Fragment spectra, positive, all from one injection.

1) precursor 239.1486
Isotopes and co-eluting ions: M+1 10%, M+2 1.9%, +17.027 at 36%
86.1215; 1237
89.0596; 10000 C4H9O2+
94.0490; 989
133.0855; 1140 C6H13O3+
168.9670; 1002
Interpretation: Tentatively pentaethylene glycol, OCCOCCOCCOCCOCCO (C10H22O6, [M+H]+). It comes off at 258 s. Collision energy 50.
Candidates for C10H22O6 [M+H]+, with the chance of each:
  pentaethylene glycol, OCCOCCOCCOCCOCCO 0.59
  something else 0.41

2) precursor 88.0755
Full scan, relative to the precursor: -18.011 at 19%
43.0178; 1743 C2H3O+
60.8968; 1098
70.0652; 2971 C4H8N+
88.0755; 10000 C4H10NO+ precursor
Interpretation: Likely formula C4H9NO ([M+H]+, ion C4H10NO+). It comes off at 258 s. Collision energy 50.
Candidates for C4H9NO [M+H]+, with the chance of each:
  2-(1-Aziridinyl)ethanol, OCCN1CC1 0.32
  3-aminobut-3-en-2-ol, C=C(N)C(C)O 0.05
  (1-methylaziridin-2-yl)methanol, CN1CC1CO 0.04
  something else 0.59

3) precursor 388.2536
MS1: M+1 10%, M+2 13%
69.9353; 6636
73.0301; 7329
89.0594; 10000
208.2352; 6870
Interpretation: Likely Octaethylene glycol, OCCOCCOCCOCCOCCOCCOCCOCCO (C16H34O9, [M+NH4]+). Some main peaks are unassigned, so the spectrum may be mixed. It comes off at 258 s. Collision energy 50.

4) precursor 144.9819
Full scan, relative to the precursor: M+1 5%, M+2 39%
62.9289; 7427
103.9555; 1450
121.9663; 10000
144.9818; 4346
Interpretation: Likely inorganic or metal-containing ion. This scan alone may not settle the call. It comes off at 259 s. Collision energy 50.

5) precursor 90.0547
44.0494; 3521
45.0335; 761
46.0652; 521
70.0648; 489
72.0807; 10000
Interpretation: Likely formula C3H7NO2 ([M+H]+, ion C3H8NO2+). The spectrum may be mixed. It comes off at 259 s. Collision energy 50.

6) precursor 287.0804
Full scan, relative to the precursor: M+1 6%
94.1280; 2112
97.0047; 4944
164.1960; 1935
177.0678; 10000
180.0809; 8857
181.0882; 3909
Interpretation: Best ion formula, uncertain: C9H21O6P2+. This scan alone may not settle the call. Some main peaks are unassigned, so the spectrum may be mixed. It comes off at 259 s. Collision energy 50.

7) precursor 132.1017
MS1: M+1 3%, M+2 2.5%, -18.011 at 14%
44.0496; 809 C2H6N+
69.0700; 766 C5H9+
86.0962; 10000 C5H12N+
132.1019; 957 C6H14NO2+ precursor
Interpretation: Likely Leucine, CC(C)CC(N)C(=O)O or a close isomer (C6H13NO2, [M+H]+). It comes off at 260 s. Collision energy 50.
Candidates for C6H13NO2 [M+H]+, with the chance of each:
  Leucine, CC(C)CC(N)C(=O)O 0.82
  something else 0.18

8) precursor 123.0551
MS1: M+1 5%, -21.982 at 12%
76.0943; 461
80.0493; 1666 C5H6N+
96.0446; 641 C5H6NO+
123.0551; 10000 C6H7N2O+ precursor
Interpretation: Tentatively Nicotinamide, NC(=O)c1cccnc1 (C6H6N2O, [M+H]+). It comes off at 260 s. Collision energy 50.
Candidates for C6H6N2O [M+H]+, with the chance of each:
  Nicotinamide, NC(=O)c1cccnc1 0.51
  Isonicotinamide, NC(=O)c1ccncc1 0.19
  something else 0.30

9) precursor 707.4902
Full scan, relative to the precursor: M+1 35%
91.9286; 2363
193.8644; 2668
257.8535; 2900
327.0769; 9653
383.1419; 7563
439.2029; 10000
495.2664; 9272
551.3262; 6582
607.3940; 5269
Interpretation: Tentative formulas, best first: C43H68N2O4P+ (score 0.15, explains 66%). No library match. It comes off at 261 s. Collision energy 50.

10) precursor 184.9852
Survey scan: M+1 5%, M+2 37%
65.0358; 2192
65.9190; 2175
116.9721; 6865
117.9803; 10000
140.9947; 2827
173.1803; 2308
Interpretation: Likely inorganic or metal-containing ion. It comes off at 261 s. Collision energy 50.

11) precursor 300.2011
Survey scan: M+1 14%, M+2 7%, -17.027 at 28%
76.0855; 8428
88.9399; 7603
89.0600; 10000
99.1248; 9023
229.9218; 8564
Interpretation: Best ion formula, uncertain: C12H30NO7+. This scan alone may not settle the call. Some main peaks are unassigned, so the spectrum may be mixed. It comes off at 261 s. Collision energy 50.

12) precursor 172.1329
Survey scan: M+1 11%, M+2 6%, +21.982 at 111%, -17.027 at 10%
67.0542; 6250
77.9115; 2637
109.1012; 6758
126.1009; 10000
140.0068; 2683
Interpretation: The ion is C9H18NO2+. It comes off at 261 s. Collision energy 50.

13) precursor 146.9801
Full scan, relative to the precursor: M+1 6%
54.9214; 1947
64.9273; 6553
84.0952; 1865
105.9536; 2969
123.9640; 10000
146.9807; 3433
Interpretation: Likely inorganic or metal-containing ion. It comes off at 262 s. Collision energy 50.

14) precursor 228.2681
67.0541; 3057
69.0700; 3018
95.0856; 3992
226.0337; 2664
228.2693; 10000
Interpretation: Best ion formula, uncertain: C15H34N+. The spectrum may be mixed. It comes off at 262 s. Collision energy 50.

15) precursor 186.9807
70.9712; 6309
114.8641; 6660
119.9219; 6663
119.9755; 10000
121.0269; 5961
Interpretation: Likely inorganic or metal-containing ion. The spectrum may be mixed. It comes off at 262 s. Collision energy 50.

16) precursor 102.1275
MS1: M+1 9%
58.0652; 765 C3H8N+
74.0964; 1332 C4H12N+
81.0264; 442
102.1276; 10000 C6H16N+ precursor
Interpretation: Tentatively Triethylamine, CCN(CC)CC (C6H15N, [M+H]+). It comes off at 263 s. Collision energy 50.
Candidates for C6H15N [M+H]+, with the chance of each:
  Triethylamine, CCN(CC)CC 0.65
  hexylamine, CCCCCCN 0.06
  something else 0.29

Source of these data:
Source: Homo sapiens (uninfected)
MS platform: Thermo Orbitrap Exploris 240
Health: uninfected
Dose: 41 µM
Material: red blood cells
Time: 8 h
Sample: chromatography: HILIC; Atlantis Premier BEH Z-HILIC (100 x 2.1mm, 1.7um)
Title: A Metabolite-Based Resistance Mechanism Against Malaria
